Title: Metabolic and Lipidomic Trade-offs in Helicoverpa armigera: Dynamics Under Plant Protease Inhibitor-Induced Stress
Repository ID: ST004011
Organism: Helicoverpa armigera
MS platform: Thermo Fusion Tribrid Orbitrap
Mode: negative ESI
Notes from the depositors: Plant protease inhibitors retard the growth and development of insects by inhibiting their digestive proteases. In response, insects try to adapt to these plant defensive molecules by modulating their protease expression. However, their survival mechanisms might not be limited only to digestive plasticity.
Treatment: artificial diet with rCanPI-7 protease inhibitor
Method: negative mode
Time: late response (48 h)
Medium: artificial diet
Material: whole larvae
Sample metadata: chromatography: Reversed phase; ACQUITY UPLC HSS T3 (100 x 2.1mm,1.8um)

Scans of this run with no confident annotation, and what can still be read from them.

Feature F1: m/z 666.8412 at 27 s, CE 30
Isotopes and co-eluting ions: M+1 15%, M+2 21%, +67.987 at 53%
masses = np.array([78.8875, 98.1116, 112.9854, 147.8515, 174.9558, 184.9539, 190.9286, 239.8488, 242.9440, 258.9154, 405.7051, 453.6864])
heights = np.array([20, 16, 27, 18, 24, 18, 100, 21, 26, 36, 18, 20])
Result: Reads as inorganic or metal-containing ion. (p = 0.65)

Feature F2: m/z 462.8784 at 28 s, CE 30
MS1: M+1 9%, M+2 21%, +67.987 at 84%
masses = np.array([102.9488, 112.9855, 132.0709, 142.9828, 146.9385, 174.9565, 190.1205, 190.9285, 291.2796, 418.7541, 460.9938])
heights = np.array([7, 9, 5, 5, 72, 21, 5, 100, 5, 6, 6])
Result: Reads as inorganic or metal-containing ion. (p = 0.80)

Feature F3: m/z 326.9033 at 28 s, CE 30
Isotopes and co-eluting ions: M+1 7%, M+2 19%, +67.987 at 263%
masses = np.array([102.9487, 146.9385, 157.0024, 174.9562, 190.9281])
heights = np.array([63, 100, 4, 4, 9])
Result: Reads as inorganic or metal-containing ion. (p = 0.80)

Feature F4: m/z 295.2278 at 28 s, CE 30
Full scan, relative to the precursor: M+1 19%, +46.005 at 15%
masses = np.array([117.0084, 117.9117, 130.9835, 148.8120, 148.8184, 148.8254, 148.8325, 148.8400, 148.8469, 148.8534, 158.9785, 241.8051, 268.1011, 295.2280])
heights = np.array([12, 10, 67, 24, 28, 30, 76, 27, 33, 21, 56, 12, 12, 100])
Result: Reads as inorganic or metal-containing ion. (p = 0.80)

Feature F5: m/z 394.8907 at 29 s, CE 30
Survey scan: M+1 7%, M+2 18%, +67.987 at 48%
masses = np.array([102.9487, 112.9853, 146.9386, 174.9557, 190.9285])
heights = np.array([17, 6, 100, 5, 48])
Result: Reads as inorganic or metal-containing ion. (p = 0.80)

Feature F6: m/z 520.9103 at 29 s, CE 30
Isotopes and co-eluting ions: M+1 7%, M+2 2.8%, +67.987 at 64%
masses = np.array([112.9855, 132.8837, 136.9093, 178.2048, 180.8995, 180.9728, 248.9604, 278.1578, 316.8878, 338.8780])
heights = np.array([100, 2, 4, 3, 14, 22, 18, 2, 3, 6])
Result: Reads as inorganic or metal-containing ion. (p = 0.80)

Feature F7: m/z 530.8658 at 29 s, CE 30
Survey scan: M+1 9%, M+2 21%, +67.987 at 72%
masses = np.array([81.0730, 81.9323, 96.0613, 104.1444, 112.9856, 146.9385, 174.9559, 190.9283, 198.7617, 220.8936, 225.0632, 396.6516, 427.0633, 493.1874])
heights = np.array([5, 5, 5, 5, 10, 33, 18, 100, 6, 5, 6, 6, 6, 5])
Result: Reads as inorganic or metal-containing ion. (p = 0.80)

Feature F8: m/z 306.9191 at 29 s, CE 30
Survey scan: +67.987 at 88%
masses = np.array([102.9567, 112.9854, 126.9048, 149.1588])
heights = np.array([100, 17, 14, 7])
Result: Reads as inorganic or metal-containing ion. (p = 0.80)

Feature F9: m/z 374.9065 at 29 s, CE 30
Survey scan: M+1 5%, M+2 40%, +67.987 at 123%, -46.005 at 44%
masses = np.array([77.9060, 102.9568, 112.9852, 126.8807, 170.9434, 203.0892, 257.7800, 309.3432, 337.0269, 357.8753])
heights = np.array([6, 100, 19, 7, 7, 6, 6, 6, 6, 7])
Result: Probably not a sample metabolite as such: salt cluster ion, C5H5O10ClNa5-. (p = 0.97)

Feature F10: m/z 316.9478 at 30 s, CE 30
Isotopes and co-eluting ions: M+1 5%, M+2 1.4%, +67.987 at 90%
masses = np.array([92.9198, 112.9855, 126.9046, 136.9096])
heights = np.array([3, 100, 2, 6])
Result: Reads as inorganic or metal-containing ion. (p = 0.80)

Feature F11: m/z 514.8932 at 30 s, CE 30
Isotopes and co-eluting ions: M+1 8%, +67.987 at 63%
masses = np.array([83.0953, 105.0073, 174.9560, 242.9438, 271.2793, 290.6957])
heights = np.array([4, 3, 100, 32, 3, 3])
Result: Reads as inorganic or metal-containing ion. This scan alone may not settle the call. (p = 0.78)

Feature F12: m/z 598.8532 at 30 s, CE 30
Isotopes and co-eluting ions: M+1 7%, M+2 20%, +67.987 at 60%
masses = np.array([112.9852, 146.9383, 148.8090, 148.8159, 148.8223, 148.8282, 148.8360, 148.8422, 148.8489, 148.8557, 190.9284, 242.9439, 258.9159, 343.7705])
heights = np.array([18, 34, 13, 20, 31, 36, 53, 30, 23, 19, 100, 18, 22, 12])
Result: Reads as inorganic or metal-containing ion. (p = 0.80)

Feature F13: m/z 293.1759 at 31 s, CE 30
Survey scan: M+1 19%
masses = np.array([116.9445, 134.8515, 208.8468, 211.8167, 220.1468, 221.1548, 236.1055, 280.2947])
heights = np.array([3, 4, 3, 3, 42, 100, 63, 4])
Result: Tentative formulas, best first: C17H25O4- 0.84. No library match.

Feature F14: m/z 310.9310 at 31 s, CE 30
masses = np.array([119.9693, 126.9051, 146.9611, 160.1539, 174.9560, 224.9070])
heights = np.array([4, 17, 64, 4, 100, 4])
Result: Reads as inorganic or metal-containing ion. This scan alone may not settle the call. (p = 0.78) The spectrum may be mixed.

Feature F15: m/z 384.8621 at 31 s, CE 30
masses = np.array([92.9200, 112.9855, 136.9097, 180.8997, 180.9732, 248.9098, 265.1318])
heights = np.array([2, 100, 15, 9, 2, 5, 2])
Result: Reads as inorganic or metal-containing ion. (p = 0.80) The spectrum may be mixed.

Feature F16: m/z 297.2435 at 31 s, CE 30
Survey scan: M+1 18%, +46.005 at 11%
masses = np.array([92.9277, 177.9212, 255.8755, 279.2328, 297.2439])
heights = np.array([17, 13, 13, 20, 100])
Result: Composition C18H33O3-; not identified further.

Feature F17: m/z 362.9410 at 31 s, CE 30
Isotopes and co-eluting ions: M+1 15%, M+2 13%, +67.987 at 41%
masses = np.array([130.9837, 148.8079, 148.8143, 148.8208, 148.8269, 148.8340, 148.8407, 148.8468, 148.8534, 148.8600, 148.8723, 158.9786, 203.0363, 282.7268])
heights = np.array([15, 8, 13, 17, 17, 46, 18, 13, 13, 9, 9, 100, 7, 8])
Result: Reads as inorganic or metal-containing ion. (p = 0.80)

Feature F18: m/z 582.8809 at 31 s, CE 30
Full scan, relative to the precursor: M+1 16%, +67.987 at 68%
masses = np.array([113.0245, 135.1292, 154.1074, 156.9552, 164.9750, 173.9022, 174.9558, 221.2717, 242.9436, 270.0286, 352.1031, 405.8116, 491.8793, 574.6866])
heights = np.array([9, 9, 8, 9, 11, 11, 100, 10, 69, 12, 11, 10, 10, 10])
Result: Reads as inorganic or metal-containing ion. (p = 0.65)

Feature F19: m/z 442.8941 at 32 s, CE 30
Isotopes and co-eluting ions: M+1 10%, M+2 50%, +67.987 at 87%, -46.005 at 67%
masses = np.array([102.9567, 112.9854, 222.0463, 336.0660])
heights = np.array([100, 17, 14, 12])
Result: Reads as inorganic or metal-containing ion. (p = 0.65)

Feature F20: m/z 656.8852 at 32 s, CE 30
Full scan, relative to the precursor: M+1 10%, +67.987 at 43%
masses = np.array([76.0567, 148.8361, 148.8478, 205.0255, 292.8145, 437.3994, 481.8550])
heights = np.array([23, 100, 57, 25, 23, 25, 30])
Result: Reads as inorganic or metal-containing ion. This scan alone may not settle the call. (p = 0.78)

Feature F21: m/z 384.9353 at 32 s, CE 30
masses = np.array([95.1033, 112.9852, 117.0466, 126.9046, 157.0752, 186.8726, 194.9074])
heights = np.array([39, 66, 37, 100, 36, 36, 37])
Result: Reads as inorganic or metal-containing ion. (p = 0.65) The spectrum may be mixed.

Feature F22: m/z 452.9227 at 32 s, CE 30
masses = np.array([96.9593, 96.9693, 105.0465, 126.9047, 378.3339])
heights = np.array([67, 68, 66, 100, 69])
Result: Reads as inorganic or metal-containing ion. (p = 0.65)

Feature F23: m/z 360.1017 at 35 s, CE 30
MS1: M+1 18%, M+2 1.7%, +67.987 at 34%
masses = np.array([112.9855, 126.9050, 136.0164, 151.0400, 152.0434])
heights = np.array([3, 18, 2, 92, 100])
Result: Composition C15H19O10-; not identified further. The selected precursor is its M+1 isotope peak.

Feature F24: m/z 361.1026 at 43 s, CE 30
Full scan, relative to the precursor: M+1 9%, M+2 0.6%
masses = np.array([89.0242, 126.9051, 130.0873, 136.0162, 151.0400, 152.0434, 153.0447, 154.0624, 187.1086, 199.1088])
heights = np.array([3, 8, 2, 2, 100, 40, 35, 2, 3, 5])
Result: Tentative formulas, best first: C15H16F3N2O5- 0.10. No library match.

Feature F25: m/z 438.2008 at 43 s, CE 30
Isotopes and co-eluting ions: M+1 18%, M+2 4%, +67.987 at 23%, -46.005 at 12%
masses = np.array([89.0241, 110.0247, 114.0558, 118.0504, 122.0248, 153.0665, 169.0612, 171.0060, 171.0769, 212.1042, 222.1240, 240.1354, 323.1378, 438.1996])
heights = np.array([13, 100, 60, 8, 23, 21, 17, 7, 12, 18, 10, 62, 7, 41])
label = ["C3H5O3-", "C5H4NO2-", "C5H8NO2-", "C4H8NO3-", "C6H4NO2-", "C7H9N2O2-", "C7H9N2O3-", "", "C7H11N2O3-", "C9H14N3O3-", "C11H16N3O2-", "C11H18N3O3- (C8H10N2O4 lost)", "", "C19H28N5O7- (precursor)"]
Result: Best ion formula, uncertain: C19H28N5O7-. (p = 0.81)

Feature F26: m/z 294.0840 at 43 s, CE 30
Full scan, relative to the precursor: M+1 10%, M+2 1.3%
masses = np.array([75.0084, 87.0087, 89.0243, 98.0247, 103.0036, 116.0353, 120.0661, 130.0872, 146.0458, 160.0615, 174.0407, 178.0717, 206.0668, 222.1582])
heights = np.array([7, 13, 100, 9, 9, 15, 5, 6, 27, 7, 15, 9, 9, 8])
label = ["C2H3O3-", "C3H3O3-", "C3H5O3-", "C4H4NO2- (C6H12O7 lost)", "C3H3O4- (C7H13NO5 lost)", "C4H6NO3- (C6H10O6 lost)", "C4H10NO3- (C6H6O6 lost)", "C6H12NO2- (C4H4O7 lost)", "C5H8NO4- (C5H8O5 lost)", "C6H10NO4- (C4H6O5 lost)", "C6H8NO5- (C4H8O4 lost)", "C6H12NO5- (C4H4O4 lost)", "C7H12NO6- (C3H4O3 lost)", ""]
Result: C10H16NO9-; most likely C10H17NO9 as [M-H]-. No structure assigned. (p = 0.80)

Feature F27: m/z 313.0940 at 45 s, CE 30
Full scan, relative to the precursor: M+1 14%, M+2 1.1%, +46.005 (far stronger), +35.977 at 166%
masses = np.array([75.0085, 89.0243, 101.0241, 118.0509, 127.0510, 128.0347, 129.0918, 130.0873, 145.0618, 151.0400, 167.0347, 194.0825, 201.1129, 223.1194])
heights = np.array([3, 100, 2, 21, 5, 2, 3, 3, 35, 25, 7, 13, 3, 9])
label = ["", "C3H5O3-", "", "", "", "", "", "", "", "C8H7O3- (C6H10O5 lost)", "C8H7O4- (C6H10O4 lost)", "", "", ""]
Result: Best ion formula, uncertain: C14H17O8-. (p = 0.51)

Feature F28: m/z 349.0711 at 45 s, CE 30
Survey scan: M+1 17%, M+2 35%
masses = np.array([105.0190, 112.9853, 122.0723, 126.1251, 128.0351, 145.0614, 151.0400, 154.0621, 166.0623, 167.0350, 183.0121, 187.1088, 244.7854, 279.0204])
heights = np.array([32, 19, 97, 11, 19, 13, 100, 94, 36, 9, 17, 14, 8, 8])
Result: Best ion formula, uncertain: C14H18ClO8-. This scan alone may not settle the call.

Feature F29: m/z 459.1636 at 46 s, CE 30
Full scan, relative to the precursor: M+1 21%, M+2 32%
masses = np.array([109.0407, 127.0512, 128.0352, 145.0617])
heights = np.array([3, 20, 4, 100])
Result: Tentative formulas, best first: C19H27N2O11- 0.53; C20H31N2O6S2- 0.09. The first would be C19H28N2O11 as [M-H]-. Under C19H27N2O11-: fragments: 145.0617 C5H9N2O3-, 128.0352 C5H6NO3-, 127.0512 C5H7N2O2-. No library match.
